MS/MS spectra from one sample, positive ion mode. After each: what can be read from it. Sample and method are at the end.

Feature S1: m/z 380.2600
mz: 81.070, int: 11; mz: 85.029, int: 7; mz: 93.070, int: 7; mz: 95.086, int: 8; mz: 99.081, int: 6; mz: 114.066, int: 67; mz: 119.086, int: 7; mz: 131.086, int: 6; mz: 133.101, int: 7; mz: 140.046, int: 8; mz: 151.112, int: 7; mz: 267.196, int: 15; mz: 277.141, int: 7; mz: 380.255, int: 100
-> Low-mass fragments fit 151.112 C10H15O+, 133.101 C10H13+, 131.086 C10H11+, 119.086 C9H11+, 95.086 C7H11+, 93.070 C7H9+, 85.029 C4H5O2+, 81.070 C6H9+. RT = 215 s

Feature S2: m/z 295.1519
mz: 67.055, int: 5 "C5H7+"; mz: 81.070, int: 7 "C6H9+"; mz: 93.070, int: 7 "C7H9+"; mz: 95.086, int: 6 "C7H11+"; mz: 107.086, int: 5 "C8H11+ loss of C6H13NaO5"; mz: 119.086, int: 6 "C9H11+ loss of C5H13NaO5"; mz: 121.101, int: 5 "C9H13+ loss of C5H11NaO5"; mz: 133.101, int: 6 "C10H13+ loss of C4H11NaO5"; mz: 217.159, int: 8; mz: 231.175, int: 8; mz: 259.169, int: 19; mz: 277.180, int: 11; mz: 277.216, int: 7; mz: 295.152, int: 100 "C14H24NaO5+ (precursor)"
-> C14H24NaO5+; most likely C14H24O5 as [M+Na]+. No structure assigned. Another ion of the same compound would help confirm this. Confidence 0.82. RT = 216 s

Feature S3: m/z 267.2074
mz: 81.070, int: 4 "C6H9+ loss of C9H18N2O2"; mz: 84.081, int: 51 "C5H10N+ loss of C10H17NO2"; mz: 93.070, int: 4 "C7H9+ loss of C8H18N2O2"; mz: 95.086, int: 4 "C7H11+ loss of C8H16N2O2"; mz: 119.086, int: 4 "C9H11+ loss of C6H16N2O2"; mz: 130.050, int: 7; mz: 130.087, int: 17 "C6H12NO2+ loss of C9H15N"; mz: 131.054, int: 4; mz: 134.097, int: 4 "C9H12N+ loss of C6H15NO2"; mz: 138.128, int: 33 "C9H16N+ loss of C6H11NO2"; mz: 204.175, int: 50 "C14H22N+ loss of CH5NO2"; mz: 222.186, int: 22 "C14H24NO+ loss of CH3NO"; mz: 231.139, int: 4; mz: 267.207, int: 100 "C15H27N2O2+ (precursor)"
-> [M+H]+ of C15H26N2O2; best candidate, uncertain: 2-amino-6-(2-pentylpyrrol-1-yl)hexanoic acid, CCCCCc1cccn1CCCCC(N)C(=O)O. Likely class: Carboxylic acids and derivatives. Confidence 0.60. RT = 216 s.
Structure candidates for C15H26N2O2 [M+H]+, most likely first: 0.60 2-amino-6-(2-pentylpyrrol-1-yl)hexanoic acid, CCCCCc1cccn1CCCCC(N)C(=O)O; 0.03 CCCC=CCC=CC=NCCCCC(N)C(=O)O (in silico); 0.37 something else

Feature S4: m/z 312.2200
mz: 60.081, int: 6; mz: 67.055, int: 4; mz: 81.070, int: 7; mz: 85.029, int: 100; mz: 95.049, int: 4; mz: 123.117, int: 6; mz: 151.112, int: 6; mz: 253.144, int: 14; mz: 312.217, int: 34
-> Low-mass fragments fit 123.117 C9H15+, 85.029 C4H5O2+, 81.070 C6H9+, 60.081 C3H10N+. Commonly read as 85.029 (the acylcarnitine marker), though other structures fit. RT = 217 s

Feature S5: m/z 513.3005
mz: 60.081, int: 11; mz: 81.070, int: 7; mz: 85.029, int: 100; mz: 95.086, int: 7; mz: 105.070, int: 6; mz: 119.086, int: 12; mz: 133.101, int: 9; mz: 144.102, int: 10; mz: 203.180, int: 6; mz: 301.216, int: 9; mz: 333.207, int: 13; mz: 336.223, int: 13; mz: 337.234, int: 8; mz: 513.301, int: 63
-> Candidate ion formulas, none certain: C26H45N2O6S+ (100% of fragment height). Low-mass fragments fit 144.102 C7H14NO2+, 133.101 C10H13+, 119.086 C9H11+, 105.070 C8H9+, 95.086 C7H11+, 85.029 C4H5O2+, 81.070 C6H9+, 60.081 C3H10N+. Commonly read as 85.029 (the acylcarnitine marker), though other structures fit. RT = 219 s

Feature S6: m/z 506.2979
mz: 71.086, int: 15 "C5H11+"; mz: 81.070, int: 6 "C6H9+"; mz: 99.081, int: 23 "C6H11O+"; mz: 121.101, int: 7 "C9H13+"; mz: 145.101, int: 47 "C11H13+"; mz: 159.117, int: 15 "C12H15+"; mz: 161.133, int: 13 "C12H17+"; mz: 163.112, int: 13 "C11H15O+"; mz: 171.117, int: 7 "C13H15+"; mz: 241.195, int: 24 "C18H25+"; mz: 259.206, int: 50 "C18H27O+"; mz: 277.216, int: 100 "C18H29O2+"; mz: 278.219, int: 7; mz: 295.226, int: 76 "C18H31O3+"
-> Ion formula probably C24H44NO10+. A better scan would help confirm this. Confidence 0.68. RT = 219 s

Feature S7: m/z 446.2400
mz: 81.070, int: 19 "C6H9+"; mz: 95.086, int: 15 "C7H11+"; mz: 107.086, int: 13 "C8H11+"; mz: 119.086, int: 12 "C9H11+"; mz: 121.101, int: 12 "C9H13+"; mz: 133.101, int: 23 "C10H13+"; mz: 149.133, int: 19 "C11H17+"; mz: 173.133, int: 31 "C13H17+"; mz: 189.164, int: 28 "C14H21+"; mz: 217.159, int: 38 "C15H21O+"; mz: 235.134, int: 20 "C14H19O3+"; mz: 235.170, int: 100 "C15H23O2+"; mz: 253.180, int: 36 "C15H25O3+ loss of C6H11NO6"; mz: 353.249, int: 15
-> Ion formula probably C21H36NO9+. Confidence 0.59. RT = 220 s

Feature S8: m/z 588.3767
mz: 85.029, int: 7 "C4H5O2+"; mz: 159.117, int: 5 "C12H15+"; mz: 180.102, int: 6 "C10H14NO2+"; mz: 209.133, int: 7 "C16H17+"; mz: 213.164, int: 8 "C16H21+"; mz: 227.144, int: 5 "C16H19O+"; mz: 319.242, int: 13 "C24H31+"; mz: 335.237, int: 14; mz: 337.253, int: 25; mz: 355.264, int: 28; mz: 373.275, int: 9; mz: 499.306, int: 100 "C30H43O6+ loss of H11NO4"; mz: 500.310, int: 12; mz: 517.317, int: 32 "C30H45O7+ loss of H9NO3"
-> [M+NH4]+ of C30H50O10; best candidate, uncertain: CC(CCC(=O)OCC(=O)C(O)C(O)C(O)CO)C1CCC2C3C(O)CC4CC(O)CCC4(C)C3CC(O)C12C. Confidence 0.53. RT = 220 s.
Structure candidates for C30H50O10 [M+NH4]+, most likely first: 0.53 CC(CCC(=O)OCC(=O)C(O)C(O)C(O)CO)C1CCC2C3C(O)CC4CC(O)CCC4(C)C3CC(O)C12C; 0.04 beta-galactosyl-cholate, CC(CCC(=O)OC1OC(CO)C(O)C(O)C1O)C1CCC2C3C(O)CC4CC(O)CCC4(C)C3CC(O)C12C; 0.43 something else

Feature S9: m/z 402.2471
mz: 60.081, int: 62 "C3H10N+"; mz: 67.055, int: 35 "C5H7+"; mz: 81.070, int: 100 "C6H9+"; mz: 85.029, int: 74 "C4H5O2+"; mz: 93.070, int: 34 "C7H9+"; mz: 95.086, int: 78 "C7H11+"; mz: 107.086, int: 37 "C8H11+"; mz: 121.101, int: 58 "C9H13+"; mz: 137.133, int: 39 "C10H17+"; mz: 155.143, int: 65 "C10H19O+"; mz: 163.148, int: 74 "C12H19+"; mz: 295.169, int: 37; mz: 313.180, int: 48 "C20H25O3+ loss of H11NO4"; mz: 331.191, int: 52 "C20H27O4+ loss of H9NO3"
-> Ion formula probably C20H36NO7+. Another ion of the same compound would help confirm this. Confidence 0.60. RT = 221 s

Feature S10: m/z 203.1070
mz: 114.128, int: 20; mz: 119.049, int: 19 "C8H7O+ loss of C5H8O"; mz: 119.086, int: 20 "C9H11+ loss of C4H4O2"; mz: 126.055, int: 36; mz: 129.070, int: 25 "C10H9+ loss of C3H6O2"; mz: 131.086, int: 19 "C10H11+ loss of C3H4O2"; mz: 138.055, int: 100; mz: 143.086, int: 20 "C11H11+ loss of C2H4O2"; mz: 144.066, int: 25; mz: 147.081, int: 19 "C10H11O+ loss of C3H4O"; mz: 157.101, int: 52 "C12H13+ loss of CH2O2"; mz: 175.112, int: 33 "C12H15O+ loss of CO"; mz: 185.096, int: 33 "C13H13O+ loss of H2O"; mz: 203.107, int: 71 "C13H15O2+ (precursor)"
-> Ion formula C13H15O2+; adduct and structure open. Confidence 0.99. RT = 221 s

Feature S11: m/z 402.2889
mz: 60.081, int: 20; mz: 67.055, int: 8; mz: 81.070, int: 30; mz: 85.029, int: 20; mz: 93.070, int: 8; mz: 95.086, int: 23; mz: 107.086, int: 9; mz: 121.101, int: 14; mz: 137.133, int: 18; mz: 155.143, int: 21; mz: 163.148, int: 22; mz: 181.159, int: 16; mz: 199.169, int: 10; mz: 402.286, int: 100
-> Low-mass fragments fit 163.148 C12H19+, 137.133 C10H17+, 121.101 C9H13+, 107.086 C8H11+, 95.086 C7H11+, 93.070 C7H9+, 85.029 C4H5O2+, 81.070 C6H9+, 67.055 C5H7+, 60.081 C3H10N+. Commonly read as 85.029 (the acylcarnitine marker), though other structures fit. RT = 223 s

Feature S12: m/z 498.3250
mz: 98.060, int: 21 "C5H8NO+"; mz: 108.048, int: 100 "C3H10NOS+"; mz: 167.071, int: 7 "C9H11O3+"; mz: 209.133, int: 9 "C16H17+"; mz: 295.206, int: 7; mz: 295.242, int: 8; mz: 319.242, int: 28 "C24H31+ loss of C3H17NO5S"; mz: 321.204, int: 7; mz: 337.253, int: 58 "C24H33O+ loss of C3H15NO4S"; mz: 380.296, int: 76 "C26H38NO+ loss of CH10O4S"; mz: 398.306, int: 25 "C26H40NO2+ loss of CH8O3S"; mz: 444.294, int: 60 "C27H42NO2S+ loss of 3 H2O"; mz: 462.305, int: 21 "C27H44NO3S+ loss of 2 H2O"; mz: 480.317, int: 8 "C27H46NO4S+ loss of H2O"
-> [M+H]+ of C27H47NO5S; best candidate, uncertain: CC(CCC(=O)NCCS(C)=O)C1CCC2C3C(O)CC4CC(O)CCC4(C)C3CC(O)C12C. Confidence 0.57. RT = 224 s.
Structure candidates for C27H47NO5S [M+H]+, most likely first: 0.57 CC(CCC(=O)NCCS(C)=O)C1CCC2C3C(O)CC4CC(O)CCC4(C)C3CC(O)C12C; 0.43 something else

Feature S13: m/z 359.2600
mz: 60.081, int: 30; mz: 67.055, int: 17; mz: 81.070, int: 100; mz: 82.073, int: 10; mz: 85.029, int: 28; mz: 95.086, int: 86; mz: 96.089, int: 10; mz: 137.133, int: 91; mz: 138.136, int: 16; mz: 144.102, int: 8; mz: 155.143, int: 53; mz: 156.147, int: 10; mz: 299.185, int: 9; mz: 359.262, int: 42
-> Low-mass fragments fit 137.133 C10H17+, 95.086 C7H11+, 85.029 C4H5O2+, 81.070 C6H9+, 67.055 C5H7+, 60.081 C3H10N+. Commonly read as 85.029 (the acylcarnitine marker), though other structures fit. RT = 224 s

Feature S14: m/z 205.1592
mz: 93.070, int: 18 "C7H9+ loss of C7H12O"; mz: 95.086, int: 22 "C7H11+ loss of C7H10O"; mz: 107.086, int: 18 "C8H11+ loss of C6H10O"; mz: 121.101, int: 34 "C9H13+ loss of C5H8O"; mz: 126.055, int: 33; mz: 131.049, int: 22; mz: 131.086, int: 28 "C10H11+ loss of C4H10O"; mz: 138.055, int: 69; mz: 144.066, int: 20; mz: 145.101, int: 35 "C11H13+ loss of C3H8O"; mz: 159.117, int: 47 "C12H15+ loss of C2H6O"; mz: 187.112, int: 18; mz: 187.148, int: 52 "C14H19+ loss of H2O"; mz: 205.159, int: 100 "C14H21O+ (precursor)"
-> Ion formula C14H21O+; adduct and structure open. Confidence 1.00. RT = 224 s

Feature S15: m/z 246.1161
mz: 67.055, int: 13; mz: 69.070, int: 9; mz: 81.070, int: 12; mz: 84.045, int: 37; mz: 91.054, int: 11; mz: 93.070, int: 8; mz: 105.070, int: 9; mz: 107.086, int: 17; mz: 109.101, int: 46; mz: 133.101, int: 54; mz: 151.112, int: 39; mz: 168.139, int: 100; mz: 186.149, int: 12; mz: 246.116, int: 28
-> Candidate ion formulas, none certain: C11H20NO3S+ (97% of fragment height). If right, neutral C11H19NO3S, [M+H]+. Under C11H20NO3S+: fragment formulas: 186.149 C10H20NO2+, 168.139 C10H18NO+, 151.112 C10H15O+, 133.101 C10H13+, 109.101 C8H13+, 107.086 C8H11+, 105.070 C8H9+, 93.070 C7H9+, 91.054 C7H7+, 84.045 C4H6NO+, 81.070 C6H9+, 69.070 C5H9+, 67.055 C5H7+. RT = 225 s

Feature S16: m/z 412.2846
mz: 76.040, int: 100 "C2H6NO2+"; mz: 81.070, int: 71 "C6H9+"; mz: 93.070, int: 47 "C7H9+"; mz: 105.070, int: 29 "C8H9+"; mz: 107.086, int: 43 "C8H11+"; mz: 158.082, int: 32 "C7H12NO3+"; mz: 159.117, int: 47 "C12H15+"; mz: 199.149, int: 34 "C15H19+"; mz: 209.133, int: 59 "C16H17+"; mz: 213.164, int: 34 "C16H21+ loss of C10H17NO3"; mz: 227.144, int: 42 "C16H19O+ loss of C10H19NO2"; mz: 319.242, int: 67 "C24H31+ loss of C2H7NO3"; mz: 337.253, int: 83 "C24H33O+ loss of C2H5NO2"; mz: 412.285, int: 68 "C26H38NO3+ (precursor)"
-> C26H38NO3+; most likely C26H41NO5 as [M+H-2H2O]+. No structure assigned. Confidence 0.89. RT = 225 s

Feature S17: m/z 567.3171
mz: 81.070, int: 11 "C6H9+"; mz: 85.029, int: 11 "C4H5O2+"; mz: 141.018, int: 14 "C6H5O4+"; mz: 159.117, int: 15 "C12H15+"; mz: 199.148, int: 11 "C15H19+"; mz: 209.133, int: 13 "C16H17+"; mz: 213.164, int: 16 "C16H21+"; mz: 319.242, int: 25; mz: 337.253, int: 35 "C24H33O+"; mz: 355.264, int: 25 "C24H35O2+"; mz: 495.275, int: 15 "C30H39O6+ loss of H8O4"; mz: 513.285, int: 100 "C30H41O7+ loss of 3 H2O"; mz: 514.291, int: 11; mz: 531.296, int: 33 "C30H43O8+ loss of 2 H2O"
-> C30H47O10+; most likely C30H46O10 as [M+H]+. No structure assigned. Confidence 0.71. RT = 225 s

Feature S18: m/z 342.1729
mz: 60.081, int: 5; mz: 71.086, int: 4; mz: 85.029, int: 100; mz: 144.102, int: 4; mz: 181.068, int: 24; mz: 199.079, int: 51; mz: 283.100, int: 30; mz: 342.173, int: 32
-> Candidate ion formulas, none certain: C17H28NO4S+ (92% of fragment height). Neutral losses: C3H9N to 283.100. Low-mass fragments fit 85.029 C4H5O2+. Commonly read as 85.029 (the acylcarnitine marker), though other structures fit. RT = 226 s

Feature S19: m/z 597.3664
mz: 95.086, int: 18 "C7H11+"; mz: 107.086, int: 15 "C8H11+"; mz: 126.055, int: 46; mz: 129.091, int: 24 "C7H13O2+"; mz: 138.055, int: 23; mz: 145.101, int: 18 "C11H13+"; mz: 159.117, int: 15 "C12H15+"; mz: 204.087, int: 43; mz: 213.164, int: 14 "C16H21+"; mz: 227.180, int: 16 "C17H23+"; mz: 253.195, int: 22 "C19H25+"; mz: 349.290, int: 29; mz: 367.300, int: 36 "C26H39O+"; mz: 385.311, int: 100 "C26H41O2+"
-> Ion formula probably C32H53O10+. Likely class: Steroids and steroid derivatives. Confidence 0.81. RT = 227 s

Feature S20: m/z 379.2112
mz: 81.070, int: 5 "C6H9+"; mz: 95.086, int: 4 "C7H11+"; mz: 114.066, int: 28; mz: 133.101, int: 3; mz: 151.076, int: 4 "C9H11O2+"; mz: 159.117, int: 3; mz: 169.086, int: 3; mz: 197.081, int: 100 "C10H13O4+ loss of C11H18O2"; mz: 198.084, int: 4; mz: 343.228, int: 3; mz: 379.210, int: 14 "C21H31O6+ (precursor)"
-> [M+H]+ of C21H30O6; best candidate, uncertain: CCCCCCCCCC(=CC1=C(C)C(=O)C(OC)=C(OC)C1=O)C(=O)O. Likely class: Prenol lipids. Confidence 0.56. RT = 228 s.
Structure candidates for C21H30O6 [M+H]+, most likely first: 0.56 CCCCCCCCCC(=CC1=C(C)C(=O)C(OC)=C(OC)C1=O)C(=O)O; 0.44 something else

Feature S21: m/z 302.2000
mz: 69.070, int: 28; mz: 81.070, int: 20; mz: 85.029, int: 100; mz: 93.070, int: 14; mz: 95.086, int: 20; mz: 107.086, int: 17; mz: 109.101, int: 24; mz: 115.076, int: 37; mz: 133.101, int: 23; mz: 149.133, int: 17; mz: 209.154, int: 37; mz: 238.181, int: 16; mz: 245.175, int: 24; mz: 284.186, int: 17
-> Candidate ion formulas, none certain: C14H29N3O2P+ (87% of fragment height). If right, neutral C14H28N3O2P, [M+H]+. Low-mass fragments fit 149.133 C11H17+, 109.101 C8H13+, 107.086 C8H11+, 95.086 C7H11+, 93.070 C7H9+, 85.029 C4H5O2+, 81.070 C6H9+, 69.070 C5H9+. RT = 228 s

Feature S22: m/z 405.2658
mz: 97.065, int: 49 "C6H9O+"; mz: 99.044, int: 17 "C5H7O2+"; mz: 121.065, int: 11 "C8H9O+"; mz: 122.027, int: 13; mz: 145.101, int: 12 "C11H13+"; mz: 164.038, int: 11; mz: 209.133, int: 50 "C16H17+ loss of C8H20O5"; mz: 227.144, int: 22 "C16H19O+ loss of C8H18O4"; mz: 241.159, int: 16 "C17H21O+ loss of C7H16O4"; mz: 268.182, int: 22 "C19H24O+•"; mz: 333.222, int: 29 "C24H29O+ loss of H8O4"; mz: 351.233, int: 41 "C24H31O2+ loss of 3 H2O"; mz: 369.243, int: 100 "C24H33O3+ loss of 2 H2O"; mz: 405.267, int: 62 "C24H37O5+ (precursor)"
-> Tentatively 7alpha,12alpha-dihydroxy-3-oxochol-4-en-24-oate, CC(CCC(=O)O)C1CCC2C3C(O)CC4=CC(=O)CCC4(C)C3CC(O)C12C or a related isomer (C24H36O5, [M+H]+). Confidence 0.51. RT = 229 s.
Structure candidates for C24H36O5 [M+H]+, most likely first: 0.36 7alpha,12alpha-dihydroxy-3-oxochol-4-en-24-oate, CC(CCC(=O)O)C1CCC2C3C(O)CC4=CC(=O)CCC4(C)C3CC(O)C12C; 0.12 3alpha,12alpha-Dihydroxy-6-oxo-5beta-chol-7-en-24-oic Acid, CC(CCC(=O)O)C1CCC2C3=CC(=O)C4CC(O)CCC4(C)C3CC(O)C21C; 0.52 something else

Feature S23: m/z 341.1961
mz: 81.070, int: 19 "C6H9+"; mz: 85.029, int: 31 "C4H5O2+"; mz: 95.086, int: 18 "C7H11+"; mz: 123.081, int: 19 "C8H11O+"; mz: 147.081, int: 19 "C10H11O+ loss of C8H18O5"; mz: 203.107, int: 22; mz: 241.159, int: 24 "C17H21O+ loss of CH8O5"; mz: 259.169, int: 43 "C17H23O2+ loss of CH6O4"; mz: 269.154, int: 48 "C18H21O2+ loss of H8O4"; mz: 277.180, int: 27 "C17H25O3+ loss of CH2O2 + H2O"; mz: 287.165, int: 84 "C18H23O3+ loss of 3 H2O"; mz: 305.175, int: 100 "C18H25O4+ loss of 2 H2O"; mz: 323.186, int: 25 "C18H27O5+ loss of H2O"; mz: 341.193, int: 25 "C18H29O6+ (precursor)"
-> C18H29O6+; most likely C18H28O6 as [M+H]+. No structure assigned. Confidence 0.74. RT = 230 s

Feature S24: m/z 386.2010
mz: 69.070, int: 38 "C5H9+"; mz: 81.070, int: 26 "C6H9+"; mz: 85.029, int: 100 "C4H5O2+"; mz: 88.040, int: 19 "C3H6NO2+"; mz: 93.070, int: 19 "C7H9+"; mz: 95.086, int: 22 "C7H11+"; mz: 107.086, int: 18 "C8H11+"; mz: 109.101, int: 18 "C8H13+"; mz: 114.055, int: 42 "C5H8NO2+"; mz: 121.101, int: 17 "C9H13+"; mz: 142.050, int: 19 "C6H8NO3+"; mz: 160.061, int: 92 "C6H10NO4+"; mz: 308.168, int: 25 "C17H26NO2S+ loss of C2H6O3"; mz: 322.184, int: 26 "C18H28NO2S+ loss of CH2O2 + H2O"
-> Ion formula probably C19H32NO5S+. Confidence 0.81. RT = 230 s

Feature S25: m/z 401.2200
mz: 81.070, int: 72 "C6H9+"; mz: 85.029, int: 62 "C4H5O2+"; mz: 93.070, int: 62 "C7H9+"; mz: 95.086, int: 70 "C7H11+"; mz: 107.086, int: 49 "C8H11+"; mz: 109.101, int: 50 "C8H13+"; mz: 119.086, int: 50 "C9H11+"; mz: 121.101, int: 52 "C9H13+"; mz: 133.101, int: 64 "C10H13+"; mz: 189.164, int: 83 "C14H21+"; mz: 206.154, int: 76; mz: 207.175, int: 88 "C14H23O+ loss of C6H10O7"; mz: 224.165, int: 100; mz: 365.196, int: 64 "C20H29O6+ loss of 2 H2O"
-> Ion formula probably C20H33O8+. A better scan would help confirm this. Confidence 0.85. RT = 231 s.
Structure candidates for C20H32O8 [M+H]+, most likely first: 0.13 CCCCCC(O)C=CC1OOC(C=CC(O)CCCC(=O)O)C2CC1OO2; 0.08 Ryanodol, CC1CCC2(O)C3(C)CC4(O)OC2(C1O)C1(O)C3(O)C(O)C(O)(C(C)C)C41C; 0.03 CCCCCC(O)C=CC1OC(O)(C(=O)C=CC(O)CCCC(=O)O)CC1O; 0.76 something else

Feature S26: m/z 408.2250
mz: 81.070, int: 27 "C6H9+"; mz: 95.086, int: 18 "C7H11+"; mz: 114.066, int: 5; mz: 137.133, int: 49 "C10H17+"; mz: 155.143, int: 100 "C10H19O+"; mz: 156.147, int: 5; mz: 161.133, int: 6 "C12H17+"; mz: 179.143, int: 5 "C12H19O+"; mz: 197.154, int: 7 "C12H21O2+"; mz: 215.082, int: 4; mz: 215.165, int: 33 "C12H23O3+ loss of C6H11NO6"; mz: 337.253, int: 8; mz: 354.282, int: 9; mz: 355.263, int: 4
-> C18H34NO9+; most likely C18H30O9 as [M+NH4]+. No structure assigned. Confidence 0.80. RT = 232 s

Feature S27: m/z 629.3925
mz: 95.086, int: 12 "C7H11+"; mz: 109.101, int: 22 "C8H13+"; mz: 127.112, int: 20 "C8H15O+"; mz: 143.107, int: 17 "C8H15O2+"; mz: 145.102, int: 14 "C11H13+"; mz: 161.133, int: 12 "C12H17+"; mz: 201.164, int: 14 "C15H21+"; mz: 215.180, int: 12 "C16H23+"; mz: 253.196, int: 29 "C19H25+"; mz: 363.305, int: 25; mz: 381.316, int: 100; mz: 399.327, int: 95 "C27H43O2+"; mz: 414.302, int: 27; mz: 417.338, int: 17 "C27H45O3+"
-> C33H57O11+; most likely C33H56O11 as [M+H]+. No structure assigned. Likely class: Steroids and steroid derivatives. Confidence 0.93. RT = 232 s

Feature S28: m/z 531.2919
mz: 76.040, int: 17; mz: 81.070, int: 11 "C6H9+"; mz: 95.086, int: 13 "C7H11+"; mz: 107.086, int: 15 "C8H11+"; mz: 121.101, int: 11 "C9H13+"; mz: 135.117, int: 12 "C10H15+"; mz: 145.102, int: 11 "C11H13+"; mz: 159.117, int: 13 "C12H15+"; mz: 213.164, int: 15 "C16H21+"; mz: 337.254, int: 13 "C24H33O+ loss of C6H10O7"; mz: 339.269, int: 11 "C24H35O+ loss of C6H8O7"; mz: 355.264, int: 100 "C24H35O2+ loss of C6H8O6"; mz: 414.301, int: 39; mz: 415.305, int: 24
-> C30H43O8+; most likely C30H46O10 as [M+H-2H2O]+. No structure assigned. Confidence 0.74. RT = 232 s

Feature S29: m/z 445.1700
mz: 180.102, int: 6; mz: 209.118, int: 100 "C12H17O3+"; mz: 210.121, int: 5; mz: 251.128, int: 37 "C14H19O4+ loss of C6H10O7"; mz: 269.138, int: 11 "C14H21O5+ loss of C6H8O6"
-> C20H29O11+; most likely C20H28O11 as [M+H]+. No structure assigned. Confidence 0.88. RT = 233 s.
Structure candidates for C20H28O11 [M+H]+, most likely first: 0.11 CCCCCc1oc(CCC(=O)OC2OC(C(=O)O)C(O)C(O)C2O)c(C(=O)O)c1C (in silico); 0.89 something else

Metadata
Organism or sample type: Homo sapiens
MS platform: Q Exactive
Clinical group: healthy
Material: urine
Extract: methanol
Method: C18 positive ESI, Q Exactive
Data set: Amerindians UrbanizationGradient
